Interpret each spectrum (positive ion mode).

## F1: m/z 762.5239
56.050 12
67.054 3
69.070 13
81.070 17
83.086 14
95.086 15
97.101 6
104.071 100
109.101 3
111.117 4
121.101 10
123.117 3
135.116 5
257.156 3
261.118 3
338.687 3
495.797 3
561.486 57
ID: Tentative composition C40H77NO10P+. This ion alone may not settle the call. Estimated probability 0.54. It comes off at 20.9 min.
Annotated peaks: 561.486 C36H65O4+; 135.116 C10H15+; 121.101 C9H13+; 111.117 C8H15+; 104.071 C4H10NO2+; 97.101 C7H13+; 95.086 C7H11+; 83.086 C6H11+; 81.070 C6H9+; 69.070 C5H9+; 56.050 C3H6N+

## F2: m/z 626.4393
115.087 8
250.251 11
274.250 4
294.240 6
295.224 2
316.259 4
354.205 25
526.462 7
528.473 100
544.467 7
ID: Ion C33H65NNaO6S+, likely [M+Na]+ of C33H65NO6S; structure open. Likely class: Fatty Acyls. Estimated probability 0.89. It comes off at 20.9 min.
Ranked candidates for C33H65NO6S [M+Na]+: 0.18 CC(C)CCCCCCCCCC=CC(O)C(CS(=O)(=O)O)NC(=O)C(O)CCCCCCCCCCCC(C)C (in silico); 0.04 CCCCCCCCCCCCC=CC(O)C(CS(=O)(=O)O)NC(=O)C(O)CCCCCCCCCCCCCC; 0.78 not listed
Annotated peaks: 544.467 C33H63NNaO3+ (H2O3S lost); 528.473 C33H63NNaO2+ (H2O4S lost); 354.205 C17H33NNaO3S+; 294.240 C16H33NNaO2+; 274.250 C17H33NNa+

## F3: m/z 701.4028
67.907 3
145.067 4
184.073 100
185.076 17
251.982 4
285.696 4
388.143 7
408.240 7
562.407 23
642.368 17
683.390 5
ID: Candidate ion formulas, none certain: C42H55F2N4OS+, score 0.28. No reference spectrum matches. It comes off at 21.1 min.

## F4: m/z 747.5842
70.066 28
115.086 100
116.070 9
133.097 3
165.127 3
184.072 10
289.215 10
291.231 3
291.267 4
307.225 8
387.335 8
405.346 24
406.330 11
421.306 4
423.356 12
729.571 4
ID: Tentative composition C44H79N2O7+. Estimated probability 0.81. It comes off at 21.3 min.
Annotated peaks: 423.356 C25H47N2O3+; 406.330 C25H44NO3+; 405.346 C25H45N2O2+; 387.335 C25H43N2O+; 307.225 C19H31O3+; 289.215 C19H29O2+; 184.072 C9H12O4+•; 116.070 C5H10NO2+; 115.086 C5H11N2O+; 70.066 C4H8N+

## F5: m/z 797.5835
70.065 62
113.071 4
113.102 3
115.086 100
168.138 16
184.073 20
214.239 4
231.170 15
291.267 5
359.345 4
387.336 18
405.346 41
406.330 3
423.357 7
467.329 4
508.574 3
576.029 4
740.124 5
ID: Low-mass fragments fit 168.138 C10H18NO+, 115.086 C5H11N2O+, 70.065 C4H8N+. Possible markers: 70.065 (proline immonium). Formula: undetermined. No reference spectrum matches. It comes off at 21.8 min.

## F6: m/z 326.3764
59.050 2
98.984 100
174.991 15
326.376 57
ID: Tentative composition C22H48N+. Some main peaks are unassigned, so the spectrum may be mixed. It comes off at 22.0 min.

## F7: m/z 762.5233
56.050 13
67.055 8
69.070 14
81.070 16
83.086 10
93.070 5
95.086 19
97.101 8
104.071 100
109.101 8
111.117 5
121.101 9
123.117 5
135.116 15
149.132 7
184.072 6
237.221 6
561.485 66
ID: Low-mass fragments fit 149.132 C11H17+, 135.116 C10H15+, 121.101 C9H13+, 111.117 C8H15+, 109.101 C8H13+, 104.071 C4H10NO2+, 97.101 C7H13+, 95.086 C7H11+, 83.086 C6H11+, 81.070 C6H9+, 69.070 C5H9+, 67.055 C5H7+, 56.050 C3H6N+. Formula: undetermined. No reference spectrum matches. It comes off at 22.1 min.

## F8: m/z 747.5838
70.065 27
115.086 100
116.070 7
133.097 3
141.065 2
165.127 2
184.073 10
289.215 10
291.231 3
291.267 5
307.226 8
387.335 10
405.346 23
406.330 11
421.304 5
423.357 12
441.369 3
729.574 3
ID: Tentative composition C44H79N2O7+. Estimated probability 0.81. It comes off at 22.2 min.
Annotated peaks: 423.357 C25H47N2O3+; 421.304 C24H41N2O4+; 406.330 C25H44NO3+; 405.346 C25H45N2O2+; 387.335 C25H43N2O+; 307.226 C19H31O3+; 291.267 C20H35O+; 289.215 C19H29O2+; 116.070 C5H10NO2+; 115.086 C5H11N2O+; 70.065 C4H8N+

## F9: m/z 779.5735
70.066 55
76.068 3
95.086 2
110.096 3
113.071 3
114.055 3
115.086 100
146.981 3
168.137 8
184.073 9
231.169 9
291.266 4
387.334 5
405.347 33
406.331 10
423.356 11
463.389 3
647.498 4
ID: Low-mass fragments fit 115.086 C5H11N2O+, 70.066 C4H8N+. Possible markers: 70.066 (proline immonium). Formula: undetermined. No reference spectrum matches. It comes off at 22.3 min.

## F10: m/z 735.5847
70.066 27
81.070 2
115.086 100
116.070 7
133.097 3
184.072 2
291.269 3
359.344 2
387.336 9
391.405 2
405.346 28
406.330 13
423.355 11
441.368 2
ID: Ion C43H79N2O7+, likely [M+H]+ of C43H78N2O7; structure open. Likely class: Carboxylic acids and derivatives. Estimated probability 0.81. It comes off at 22.3 min.
Annotated peaks: 423.355 C25H47N2O3+; 406.330 C25H44NO3+; 405.346 C25H45N2O2+; 387.336 C25H43N2O+; 116.070 C5H10NO2+; 115.086 C5H11N2O+; 70.066 C4H8N+

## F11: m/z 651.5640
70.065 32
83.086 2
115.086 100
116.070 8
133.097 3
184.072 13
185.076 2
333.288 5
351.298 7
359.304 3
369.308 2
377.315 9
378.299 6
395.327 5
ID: [M+H]+ of C39H74N2O5; a weak lead is CCCCCCCCC=CCCCCCCCCCCCC(=O)OC(CCCCC)CCCCCC(=O)NC(CCCN)C(=O)O or something close to it. Likely class: Carboxylic acids and derivatives. Estimated probability 0.52. It comes off at 22.3 min.
Annotated peaks: 395.327 C23H43N2O3+; 378.299 C23H40NO3+; 377.315 C23H41N2O2+; 333.288 C21H37N2O+; 184.072 C9H12O4+•; 116.070 C5H10NO2+; 115.086 C5H11N2O+; 70.065 C4H8N+

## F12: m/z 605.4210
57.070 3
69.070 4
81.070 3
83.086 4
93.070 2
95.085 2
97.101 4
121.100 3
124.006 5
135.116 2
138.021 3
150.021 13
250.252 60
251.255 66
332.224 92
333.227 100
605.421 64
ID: Composition C30H62NaO10+; not identified further. This ion alone may not settle the call. Some main peaks are unassigned, so the spectrum may be mixed. It comes off at 22.4 min.

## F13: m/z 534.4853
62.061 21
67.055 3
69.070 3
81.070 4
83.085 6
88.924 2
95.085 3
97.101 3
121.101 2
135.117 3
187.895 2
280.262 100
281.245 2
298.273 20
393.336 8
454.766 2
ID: Ion C34H64NO3+, likely [M+H]+ of C34H63NO3; structure open. Estimated probability 0.85. It comes off at 22.4 min.
Annotated peaks: 393.336 C25H45O3+; 298.273 C18H36NO2+; 280.262 C18H34NO+; 83.085 C6H11+; 81.070 C6H9+; 62.061 C2H8NO+

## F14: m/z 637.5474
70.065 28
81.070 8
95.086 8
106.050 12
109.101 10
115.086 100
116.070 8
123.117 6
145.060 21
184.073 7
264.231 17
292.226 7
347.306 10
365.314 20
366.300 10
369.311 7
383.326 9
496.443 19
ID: [M+H]+ of C38H72N2O5; a weak lead is CCCCCCC=CCCCCCCCC(=O)OC(CCCCCCCC)CCCCCCCC(=O)NC(CCCN)C(=O)O or something close to it. Likely class: Carboxylic acids and derivatives. Estimated probability 0.52. It comes off at 22.5 min.
Ranked candidates for C38H72N2O5 [M+H]+: 0.07 CCCCCCC=CCCCCCCCC(=O)OC(CCCCCCCC)CCCCCCCC(=O)NC(CCCN)C(=O)O; 0.04 CCCCCCCC=CCCCCCCCC(=O)OC(CCCCCCCC)CCCCCCC(=O)NC(CCCN)C(=O)O; 0.04 CCCCCC=CCCCCCCCC(=O)OC(CCCCCCCCC)CCCCCCCC(=O)NC(CCCN)C(=O)O; 0.85 not listed
Annotated peaks: 383.326 C22H43N2O3+; 369.311 C21H41N2O3+; 366.300 C22H40NO3+; 365.314 C22H41N2O2+; 347.306 C22H39N2O+; 292.226 C18H30NO2+; 264.231 C17H30NO+; 145.060 C5H9N2O3+; 123.117 C9H15+; 116.070 C5H10NO2+; 115.086 C5H11N2O+; 109.101 C8H13+; 106.050 C3H8NO3+; 95.086 C7H11+; 81.070 C6H9+; 70.065 C4H8N+

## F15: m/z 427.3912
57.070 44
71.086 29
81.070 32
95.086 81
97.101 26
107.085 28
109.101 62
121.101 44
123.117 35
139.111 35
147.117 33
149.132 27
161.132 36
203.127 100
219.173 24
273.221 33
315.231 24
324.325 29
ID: Composition C30H51O+; not identified further. Estimated probability 1.00. It comes off at 22.6 min.
Annotated peaks: 273.221 C19H29O+; 219.173 C15H23O+; 161.132 C12H17+; 149.132 C11H17+; 147.117 C11H15+; 139.111 C9H15O+; 123.117 C9H15+; 121.101 C9H13+; 109.101 C8H13+; 107.085 C8H11+; 97.101 C7H13+; 95.086 C7H11+; 81.070 C6H9+; 71.086 C5H11+; 57.070 C4H9+

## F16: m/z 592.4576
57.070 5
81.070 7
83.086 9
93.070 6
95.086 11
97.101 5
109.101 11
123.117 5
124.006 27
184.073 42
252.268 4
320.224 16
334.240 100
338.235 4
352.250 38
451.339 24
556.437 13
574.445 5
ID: Losses from the precursor: 2 H2O to 556.437. Candidate ion formulas, none certain: C32H66NO6S+, score 0.58. The first would be C32H65NO6S as [M+H]+. If C32H66NO6S+: fragments: 556.437 C32H62NO4S+, 352.250 C17H38NO4S+, 338.235 C16H36NO4S+, 334.240 C17H36NO3S+, 320.224 C16H34NO3S+, 252.268 C17H34N+, 124.006 C2H6NO3S+, 123.117 C9H15+, 109.101 C8H13+, 97.101 C7H13+, 95.086 C7H11+, 93.070 C7H9+, 83.086 C6H11+, 81.070 C6H9+, 57.070 C4H9+. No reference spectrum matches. It comes off at 22.6 min.

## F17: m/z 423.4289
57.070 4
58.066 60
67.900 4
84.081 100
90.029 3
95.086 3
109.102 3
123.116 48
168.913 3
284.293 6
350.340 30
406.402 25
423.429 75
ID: [M+H]+ of C27H54N2O; probably N-(2,2,6,6-tetramethylpiperidin-4-yl)octadecanamide, CCCCCCCCCCCCCCCCCC(=O)NC1CC(C)(C)NC(C)(C)C1 or a near isomer. Likely class: Fatty Acyls. Estimated probability 0.77. It comes off at 22.6 min.
Ranked candidates for C27H54N2O [M+H]+: 0.77 N-(2,2,6,6-tetramethylpiperidin-4-yl)octadecanamide, CCCCCCCCCCCCCCCCCC(=O)NC1CC(C)(C)NC(C)(C)C1; 0.23 not listed
Annotated peaks: 423.429 C27H55N2O+ precursor; 406.402 C27H52NO+ (NH3 lost); 350.340 C23H44NO+ (C4H11N lost); 284.293 C18H38NO+; 123.116 C9H15+; 84.081 C5H10N+; 58.066 C3H8N+

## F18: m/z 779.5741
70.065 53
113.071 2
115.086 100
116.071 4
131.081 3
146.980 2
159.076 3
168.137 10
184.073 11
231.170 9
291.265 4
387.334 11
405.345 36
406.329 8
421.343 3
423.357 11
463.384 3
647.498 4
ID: Low-mass fragments fit 115.086 C5H11N2O+, 70.065 C4H8N+. Possible markers: 70.065 (proline immonium). Formula: undetermined. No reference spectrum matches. It comes off at 22.7 min.

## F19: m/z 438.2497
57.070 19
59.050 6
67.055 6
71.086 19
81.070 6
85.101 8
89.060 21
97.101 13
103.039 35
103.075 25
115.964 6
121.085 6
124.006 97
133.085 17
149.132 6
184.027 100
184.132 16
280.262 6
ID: Ion C20H40NO7S+, likely [M+H]+ of C20H39NO7S; structure open. Likely class: Carboxylic acids and derivatives. Estimated probability 0.89. It comes off at 22.7 min.
Annotated peaks: 280.262 C18H34NO+; 184.132 C10H18NO2+; 184.027 C4H10NO5S+; 149.132 C11H17+; 133.085 C6H13O3+; 124.006 C2H6NO3S+; 121.085 C5H13O3+; 103.075 C5H11O2+; 103.039 C4H7O3+; 97.101 C7H13+; 89.060 C4H9O2+; 85.101 C6H13+; 81.070 C6H9+; 71.086 C5H11+; 67.055 C5H7+; 59.050 C3H7O+; 57.070 C4H9+

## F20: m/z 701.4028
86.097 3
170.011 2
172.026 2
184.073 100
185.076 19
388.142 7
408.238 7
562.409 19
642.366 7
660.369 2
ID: Candidate ion formulas, none certain: C41H54FN4O5+, score 0.30. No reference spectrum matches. It comes off at 22.7 min.

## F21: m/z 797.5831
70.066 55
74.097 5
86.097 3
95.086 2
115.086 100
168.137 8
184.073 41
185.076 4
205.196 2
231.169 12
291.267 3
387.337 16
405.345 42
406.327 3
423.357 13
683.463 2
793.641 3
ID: Low-mass fragments fit 115.086 C5H11N2O+, 70.066 C4H8N+. Possible markers: 70.066 (proline immonium). Formula: undetermined. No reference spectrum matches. It comes off at 22.8 min.

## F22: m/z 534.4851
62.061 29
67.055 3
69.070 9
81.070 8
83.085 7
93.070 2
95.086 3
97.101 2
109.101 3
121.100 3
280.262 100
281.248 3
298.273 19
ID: Ion C34H64NO3+, likely [M+H]+ of C34H63NO3; structure open. Estimated probability 0.86. It comes off at 22.8 min.
Annotated peaks: 298.273 C18H36NO2+; 280.262 C18H34NO+; 83.085 C6H11+; 81.070 C6H9+; 69.070 C5H9+; 62.061 C2H8NO+

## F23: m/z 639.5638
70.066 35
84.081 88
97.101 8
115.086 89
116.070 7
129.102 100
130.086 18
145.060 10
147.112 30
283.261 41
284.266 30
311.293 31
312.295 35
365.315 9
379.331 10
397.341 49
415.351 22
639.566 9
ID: [M+H]+ of C38H74N2O5; a weak lead is CCCCCCCCCCCCCCCC(=O)OC(CCCCCCCCCCCCCC)CC(=O)NC(CCCN)C(=O)O or something close to it. Likely class: Carboxylic acids and derivatives. Estimated probability 0.51. It comes off at 22.9 min.
Annotated peaks: 639.566 C38H75N2O5+ precursor; 415.351 C23H47N2O4+; 397.341 C23H45N2O3+; 379.331 C23H43N2O2+; 365.315 C22H41N2O2+; 311.293 C20H39O2+; 283.261 C18H35O2+; 147.112 C6H15N2O2+; 145.060 C5H9N2O3+; 130.086 C6H12NO2+; 129.102 C6H13N2O+; 116.070 C5H10NO2+; 115.086 C5H11N2O+; 97.101 C7H13+; 84.081 C5H10N+; 70.066 C4H8N+

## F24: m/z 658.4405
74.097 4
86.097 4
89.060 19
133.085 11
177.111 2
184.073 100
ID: Tentative composition C35H65NO8P+. Likely class: Glycerophospholipids. Estimated probability 0.78. It comes off at 23.1 min.
Annotated peaks: 184.073 C5H15NO4P+

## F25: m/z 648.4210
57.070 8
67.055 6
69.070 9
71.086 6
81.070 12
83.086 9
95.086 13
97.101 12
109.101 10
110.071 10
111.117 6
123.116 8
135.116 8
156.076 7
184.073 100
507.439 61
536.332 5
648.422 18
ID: Tentative composition C33H63NO9P+. Likely class: Glycerophospholipids. Estimated probability 0.77. It comes off at 23.1 min.
Annotated peaks: 648.422 C33H63NO9P+ precursor; 536.332 C26H51NO8P+; 507.439 C32H59O4+; 184.073 C5H15NO4P+; 135.116 C10H15+; 123.116 C9H15+; 111.117 C8H15+; 109.101 C8H13+; 97.101 C7H13+; 95.086 C7H11+; 83.086 C6H11+; 81.070 C6H9+; 71.086 C5H11+; 69.070 C5H9+; 67.055 C5H7+; 57.070 C4H9+

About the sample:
Sample origin: Olleya marilimosa
Instrument: Q Exactive Plus
Preparation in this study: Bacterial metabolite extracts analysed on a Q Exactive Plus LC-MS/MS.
Setting: Wadden Sea isolate
Material: bacterial metabolite extract
Data set: microbeMASST submission MPI Bremen
Repository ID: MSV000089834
